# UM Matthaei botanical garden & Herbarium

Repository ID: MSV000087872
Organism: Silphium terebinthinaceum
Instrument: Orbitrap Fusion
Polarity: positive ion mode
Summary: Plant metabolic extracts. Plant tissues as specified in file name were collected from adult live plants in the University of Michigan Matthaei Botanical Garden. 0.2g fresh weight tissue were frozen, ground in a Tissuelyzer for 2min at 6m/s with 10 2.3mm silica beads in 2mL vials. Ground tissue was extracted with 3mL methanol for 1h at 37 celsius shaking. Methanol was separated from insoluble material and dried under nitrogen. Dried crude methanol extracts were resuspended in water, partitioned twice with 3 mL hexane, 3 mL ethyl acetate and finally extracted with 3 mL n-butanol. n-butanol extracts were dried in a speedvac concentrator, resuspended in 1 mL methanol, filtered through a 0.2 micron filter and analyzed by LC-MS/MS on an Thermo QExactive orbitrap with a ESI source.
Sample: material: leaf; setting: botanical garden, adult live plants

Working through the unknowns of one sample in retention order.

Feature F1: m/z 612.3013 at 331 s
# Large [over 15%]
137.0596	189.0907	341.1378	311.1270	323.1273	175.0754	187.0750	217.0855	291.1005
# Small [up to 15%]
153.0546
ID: Ion C30H46NO12+, likely [M+NH4]+ of C30H42O12; structure open. Estimated probability 0.88.
Ranked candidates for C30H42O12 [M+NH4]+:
CCCCOC(c1ccc(O)c(OC)c1)C1COC(c2ccc(O)c(OC)c2)C1COC1OC(CO)C(O)C(O)C1O 0.34
CCCCOC(c1ccc(O)c(OC)c1)C1COC(c2ccc(OC3OC(CO)C(O)C(O)C3O)c(OC)c2)C1CO (in silico) 0.05
something else 0.61
Peak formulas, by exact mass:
323.1273 C20H19O4+
311.1270 C19H19O4+
291.1005 C19H15O3+
217.0855 C13H13O3+
189.0907 C12H13O2+
187.0750 C12H11O2+
175.0754 C11H11O2+
153.0546 C8H9O3+
137.0596 C8H9O2+

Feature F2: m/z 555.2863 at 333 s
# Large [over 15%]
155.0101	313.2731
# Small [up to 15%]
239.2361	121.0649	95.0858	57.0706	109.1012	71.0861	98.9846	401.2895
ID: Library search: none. Tentative formulas, best first: C32H44O6P+ (score 0.49, explains 77%). By mass alone: 121.0649 C8H9O+, 109.1012 C8H13+, 95.0858 C7H11+.

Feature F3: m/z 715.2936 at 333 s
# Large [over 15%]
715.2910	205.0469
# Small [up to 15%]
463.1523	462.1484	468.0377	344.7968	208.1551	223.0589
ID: Best ion formula, uncertain: C35H48NaO14+. This scan alone may not settle the call. Estimated probability 0.76.
Peak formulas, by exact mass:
715.2910 C35H48NaO14+ precursor
462.1484 C21H27NaO10+•
205.0469 C9H10NaO4+

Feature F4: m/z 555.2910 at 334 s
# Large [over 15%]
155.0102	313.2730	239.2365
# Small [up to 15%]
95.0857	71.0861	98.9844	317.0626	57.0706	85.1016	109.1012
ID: Likely the lipid LPI 16:0 (C25H49O12P, [M+H-H2O]+). Estimated probability 0.72.
Peak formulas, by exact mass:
317.0626 C9H18O10P+
313.2730 C19H37O3+
239.2365 C16H31O+
155.0102 C3H8O5P+
109.1012 C8H13+
98.9844 H4O4P+
95.0857 C7H11+
85.1016 C6H13+
71.0861 C5H11+
57.0706 C4H9+

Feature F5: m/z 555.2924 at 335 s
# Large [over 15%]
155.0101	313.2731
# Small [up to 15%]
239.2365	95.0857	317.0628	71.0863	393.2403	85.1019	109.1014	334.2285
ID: Likely the lipid LPI 16:0 (C25H49O12P, [M+H-H2O]+). Estimated probability 0.72.
Peak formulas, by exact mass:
393.2403 C19H38O6P+
317.0628 C9H18O10P+
313.2731 C19H37O3+
239.2365 C16H31O+
155.0101 C3H8O5P+
109.1014 C8H13+
95.0857 C7H11+
85.1019 C6H13+
71.0863 C5H11+

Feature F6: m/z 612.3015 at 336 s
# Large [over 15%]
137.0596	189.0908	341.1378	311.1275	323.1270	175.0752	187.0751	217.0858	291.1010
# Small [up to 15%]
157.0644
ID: Ion C30H46NO12+, likely [M+NH4]+ of C30H42O12; structure open. Estimated probability 0.88.
Ranked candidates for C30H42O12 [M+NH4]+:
CCCCOC(c1ccc(O)c(OC)c1)C1COC(c2ccc(O)c(OC)c2)C1COC1OC(CO)C(O)C(O)C1O 0.34
CCCCOC(c1ccc(O)c(OC)c1)C1COC(c2ccc(OC3OC(CO)C(O)C(O)C3O)c(OC)c2)C1CO (in silico) 0.05
something else 0.61
Peak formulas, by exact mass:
323.1270 C20H19O4+
311.1275 C19H19O4+
291.1010 C19H15O3+
217.0858 C13H13O3+
189.0908 C12H13O2+
187.0751 C12H11O2+
175.0752 C11H11O2+
157.0644 C11H9O+
137.0596 C8H9O2+

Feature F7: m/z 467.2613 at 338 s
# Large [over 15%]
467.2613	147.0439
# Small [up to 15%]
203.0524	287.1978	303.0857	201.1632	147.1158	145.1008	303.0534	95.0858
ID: Ion C23H40NaO8+, likely [M+Na]+ of C23H40O8; structure open. Estimated probability 0.89.
Peak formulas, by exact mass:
467.2613 C23H40NaO8+ precursor
287.1978 C17H28NaO2+
203.0524 C6H12NaO6+
201.1632 C15H21+
147.1158 C11H15+
147.0439 C9H7O2+
145.1008 C11H13+
95.0858 C7H11+

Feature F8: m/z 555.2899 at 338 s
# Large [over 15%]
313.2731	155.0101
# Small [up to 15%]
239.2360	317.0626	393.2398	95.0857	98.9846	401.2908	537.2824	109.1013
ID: Likely the lipid LPI 16:0 (C25H49O12P, [M+H-H2O]+). Estimated probability 0.72.
Peak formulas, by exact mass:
537.2824 C25H46O10P+ (H2O lost)
393.2398 C19H38O6P+
317.0626 C9H18O10P+
313.2731 C19H37O3+
239.2360 C16H31O+
155.0101 C3H8O5P+
109.1013 C8H13+
98.9846 H4O4P+
95.0857 C7H11+

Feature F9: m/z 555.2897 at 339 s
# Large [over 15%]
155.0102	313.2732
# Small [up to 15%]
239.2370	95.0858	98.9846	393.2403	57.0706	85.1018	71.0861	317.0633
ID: Likely the lipid LPI 16:0 (C25H49O12P, [M+H-H2O]+). Estimated probability 0.72.
Peak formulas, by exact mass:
393.2403 C19H38O6P+
317.0633 C9H18O10P+
313.2732 C19H37O3+
239.2370 C16H31O+
155.0102 C3H8O5P+
98.9846 H4O4P+
95.0858 C7H11+
85.1018 C6H13+
71.0861 C5H11+
57.0706 C4H9+

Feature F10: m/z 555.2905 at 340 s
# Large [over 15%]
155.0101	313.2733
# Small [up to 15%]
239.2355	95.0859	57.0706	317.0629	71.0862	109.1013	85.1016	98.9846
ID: Likely the lipid LPI 16:0 (C25H49O12P, [M+H-H2O]+). Estimated probability 0.72.
Peak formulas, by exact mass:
317.0629 C9H18O10P+
313.2733 C19H37O3+
155.0101 C3H8O5P+
109.1013 C8H13+
98.9846 H4O4P+
95.0859 C7H11+
85.1016 C6H13+
71.0862 C5H11+
57.0706 C4H9+

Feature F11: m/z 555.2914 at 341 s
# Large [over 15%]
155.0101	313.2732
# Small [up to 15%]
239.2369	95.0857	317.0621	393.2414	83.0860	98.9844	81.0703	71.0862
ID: Likely the lipid LPI 16:0 (C25H49O12P, [M+H-H2O]+). Estimated probability 0.72.
Peak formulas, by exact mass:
317.0621 C9H18O10P+
313.2732 C19H37O3+
239.2369 C16H31O+
155.0101 C3H8O5P+
98.9844 H4O4P+
95.0857 C7H11+
83.0860 C6H11+
81.0703 C6H9+
71.0862 C5H11+

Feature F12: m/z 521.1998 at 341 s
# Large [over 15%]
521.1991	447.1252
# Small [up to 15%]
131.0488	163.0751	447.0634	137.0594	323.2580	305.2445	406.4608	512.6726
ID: Ion C24H34NaO11+, likely [M+Na]+ of C24H34O11; structure open. This scan alone may not settle the call. Estimated probability 0.81.
Peak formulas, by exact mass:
521.1991 C24H34NaO11+ precursor
447.1252 C20H24NaO10+ (C4H10O lost)
163.0751 C10H11O2+
137.0594 C8H9O2+
131.0488 C9H7O+

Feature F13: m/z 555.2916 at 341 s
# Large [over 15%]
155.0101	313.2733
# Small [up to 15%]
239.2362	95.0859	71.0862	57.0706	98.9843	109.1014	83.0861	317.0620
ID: Likely the lipid LPI 16:0 (C25H49O12P, [M+H-H2O]+). Estimated probability 0.72.
Peak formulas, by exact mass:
313.2733 C19H37O3+
239.2362 C16H31O+
155.0101 C3H8O5P+
109.1014 C8H13+
98.9843 H4O4P+
95.0859 C7H11+
83.0861 C6H11+
71.0862 C5H11+
57.0706 C4H9+

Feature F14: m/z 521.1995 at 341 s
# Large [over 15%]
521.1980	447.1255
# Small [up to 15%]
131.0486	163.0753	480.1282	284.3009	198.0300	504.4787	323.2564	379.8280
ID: Ion C24H34NaO11+, likely [M+Na]+ of C24H34O11; structure open. This scan alone may not settle the call. Estimated probability 0.82.
Peak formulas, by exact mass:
521.1980 C24H34NaO11+ precursor
447.1255 C20H24NaO10+ (C4H10O lost)
163.0753 C10H11O2+
131.0486 C9H7O+

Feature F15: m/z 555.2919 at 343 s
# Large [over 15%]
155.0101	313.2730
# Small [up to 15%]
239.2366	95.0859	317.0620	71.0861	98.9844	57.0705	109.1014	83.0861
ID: Likely the lipid LPI 16:0 (C25H49O12P, [M+H-H2O]+). Estimated probability 0.72.
Peak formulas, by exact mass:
313.2730 C19H37O3+
239.2366 C16H31O+
155.0101 C3H8O5P+
109.1014 C8H13+
98.9844 H4O4P+
95.0859 C7H11+
83.0861 C6H11+
71.0861 C5H11+
57.0705 C4H9+

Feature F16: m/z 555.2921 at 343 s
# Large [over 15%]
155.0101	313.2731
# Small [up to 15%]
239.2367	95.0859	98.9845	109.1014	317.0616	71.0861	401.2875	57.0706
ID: Likely the lipid LPI 16:0 (C25H49O12P, [M+H-H2O]+). Estimated probability 0.72.
Peak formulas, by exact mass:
313.2731 C19H37O3+
239.2367 C16H31O+
155.0101 C3H8O5P+
109.1014 C8H13+
98.9845 H4O4P+
95.0859 C7H11+
71.0861 C5H11+
57.0706 C4H9+

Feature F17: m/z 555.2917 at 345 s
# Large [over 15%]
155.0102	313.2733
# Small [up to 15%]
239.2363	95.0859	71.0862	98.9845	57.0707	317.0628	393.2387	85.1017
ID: Likely the lipid LPI 16:0 (C25H49O12P, [M+H-H2O]+). Estimated probability 0.72.
Peak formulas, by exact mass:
393.2387 C19H38O6P+
317.0628 C9H18O10P+
313.2733 C19H37O3+
239.2363 C16H31O+
155.0102 C3H8O5P+
98.9845 H4O4P+
95.0859 C7H11+
85.1017 C6H13+
71.0862 C5H11+
57.0707 C4H9+

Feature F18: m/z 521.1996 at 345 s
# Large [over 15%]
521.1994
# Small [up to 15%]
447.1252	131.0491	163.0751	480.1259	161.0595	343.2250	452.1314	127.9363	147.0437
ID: Ion C24H34NaO11+, likely [M+Na]+ of C24H34O11; structure open. This scan alone may not settle the call. Estimated probability 0.77.
Peak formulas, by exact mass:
521.1994 C24H34NaO11+ precursor
447.1252 C20H24NaO10+ (C4H10O lost)
343.2250 C20H32NaO3+
163.0751 C10H11O2+
161.0595 C10H9O2+
131.0491 C9H7O+

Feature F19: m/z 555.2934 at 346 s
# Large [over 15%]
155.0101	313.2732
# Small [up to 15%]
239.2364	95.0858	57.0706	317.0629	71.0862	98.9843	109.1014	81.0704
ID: Likely the lipid LPI 16:0 (C25H49O12P, [M+H-H2O]+). Estimated probability 0.72.
Peak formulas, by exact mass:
317.0629 C9H18O10P+
313.2732 C19H37O3+
239.2364 C16H31O+
155.0101 C3H8O5P+
109.1014 C8H13+
98.9843 H4O4P+
95.0858 C7H11+
81.0704 C6H9+
71.0862 C5H11+
57.0706 C4H9+

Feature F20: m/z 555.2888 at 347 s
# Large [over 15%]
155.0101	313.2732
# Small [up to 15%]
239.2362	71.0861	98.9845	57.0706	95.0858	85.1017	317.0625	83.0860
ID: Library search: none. No formula scored well. By mass alone: 95.0858 C7H11+.

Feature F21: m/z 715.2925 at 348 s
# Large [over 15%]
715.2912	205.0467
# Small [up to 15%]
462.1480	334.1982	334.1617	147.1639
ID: Best ion formula, uncertain: C35H48NaO14+. This scan alone may not settle the call. Estimated probability 0.77.
Peak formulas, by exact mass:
715.2912 C35H48NaO14+ precursor
205.0467 C9H10NaO4+

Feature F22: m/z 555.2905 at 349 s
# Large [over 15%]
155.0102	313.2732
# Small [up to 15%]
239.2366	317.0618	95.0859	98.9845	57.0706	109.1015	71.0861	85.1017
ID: Likely the lipid LPI 16:0 (C25H49O12P, [M+H-H2O]+). Estimated probability 0.72.
Peak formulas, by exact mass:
313.2732 C19H37O3+
239.2366 C16H31O+
155.0102 C3H8O5P+
109.1015 C8H13+
98.9845 H4O4P+
95.0859 C7H11+
85.1017 C6H13+
71.0861 C5H11+
57.0706 C4H9+

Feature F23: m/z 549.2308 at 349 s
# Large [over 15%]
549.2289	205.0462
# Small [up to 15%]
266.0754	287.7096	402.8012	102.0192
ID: Best ion formula, uncertain: C26H38NaO11+. This scan alone may not settle the call. Estimated probability 0.64.
Ranked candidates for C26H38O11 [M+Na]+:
C=CC(C)(O)CCC=C(C)C(=O)OCC1CCC2C(C=O)=COC(OC3OC(CO)C(O)C(O)C3O)C12 0.14
CC(=CCO)CCC=C(C)C(=O)OC1CC(C)C2C(OC3OC(CO)C(O)C(O)C3O)OC=C(C=O)C12 0.04
something else 0.82
Peak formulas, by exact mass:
549.2289 C26H38NaO11+ precursor
266.0754 C11H15NaO6+•
205.0462 C9H10NaO4+

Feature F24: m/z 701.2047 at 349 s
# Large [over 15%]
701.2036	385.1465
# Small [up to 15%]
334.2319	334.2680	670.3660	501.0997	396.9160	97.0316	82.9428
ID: Best ion formula, uncertain: C32H38NaO16+. Estimated probability 0.51.
Peak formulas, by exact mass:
701.2036 C32H38NaO16+ precursor
501.0997 C22H22NaO12+
385.1465 C16H26NaO9+

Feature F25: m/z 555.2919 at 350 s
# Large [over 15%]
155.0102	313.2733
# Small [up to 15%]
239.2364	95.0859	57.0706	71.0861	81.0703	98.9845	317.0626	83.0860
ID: Likely the lipid LPI 16:0 (C25H49O12P, [M+H-H2O]+). Estimated probability 0.72.
Peak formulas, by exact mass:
317.0626 C9H18O10P+
313.2733 C19H37O3+
239.2364 C16H31O+
155.0102 C3H8O5P+
98.9845 H4O4P+
95.0859 C7H11+
83.0860 C6H11+
81.0703 C6H9+
71.0861 C5H11+
57.0706 C4H9+

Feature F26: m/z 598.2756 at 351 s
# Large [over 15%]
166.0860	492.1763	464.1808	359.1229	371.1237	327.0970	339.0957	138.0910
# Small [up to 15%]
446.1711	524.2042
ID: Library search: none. Tentative formulas, best first: C31H40N3O9+ (score 0.08, explains 98%). By mass alone: 138.0910 C8H12NO+.

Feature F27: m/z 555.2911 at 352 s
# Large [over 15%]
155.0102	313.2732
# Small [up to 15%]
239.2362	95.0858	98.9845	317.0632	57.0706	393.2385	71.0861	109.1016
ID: Likely the lipid LPI 16:0 (C25H49O12P, [M+H-H2O]+). Estimated probability 0.72.
Peak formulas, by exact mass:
317.0632 C9H18O10P+
313.2732 C19H37O3+
239.2362 C16H31O+
155.0102 C3H8O5P+
109.1016 C8H13+
98.9845 H4O4P+
95.0858 C7H11+
71.0861 C5H11+
57.0706 C4H9+

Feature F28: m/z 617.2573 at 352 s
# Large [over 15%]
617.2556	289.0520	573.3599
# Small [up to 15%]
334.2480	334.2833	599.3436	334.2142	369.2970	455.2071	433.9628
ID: Best ion formula, uncertain: C30H42NaO12+. This scan alone may not settle the call.

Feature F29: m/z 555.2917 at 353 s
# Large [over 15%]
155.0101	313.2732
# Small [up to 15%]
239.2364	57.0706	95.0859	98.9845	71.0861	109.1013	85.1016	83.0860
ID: Likely the lipid LPI 16:0 (C25H49O12P, [M+H-H2O]+). Estimated probability 0.72.
Peak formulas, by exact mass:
313.2732 C19H37O3+
239.2364 C16H31O+
155.0101 C3H8O5P+
109.1013 C8H13+
98.9845 H4O4P+
95.0859 C7H11+
85.1016 C6H13+
83.0860 C6H11+
71.0861 C5H11+
57.0706 C4H9+

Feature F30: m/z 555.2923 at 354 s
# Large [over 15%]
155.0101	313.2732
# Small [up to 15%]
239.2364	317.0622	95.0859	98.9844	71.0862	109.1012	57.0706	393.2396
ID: Likely the lipid LPI 16:0 (C25H49O12P, [M+H-H2O]+). Estimated probability 0.72.
Peak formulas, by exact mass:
393.2396 C19H38O6P+
317.0622 C9H18O10P+
313.2732 C19H37O3+
239.2364 C16H31O+
155.0101 C3H8O5P+
109.1012 C8H13+
98.9844 H4O4P+
95.0859 C7H11+
71.0862 C5H11+
57.0706 C4H9+
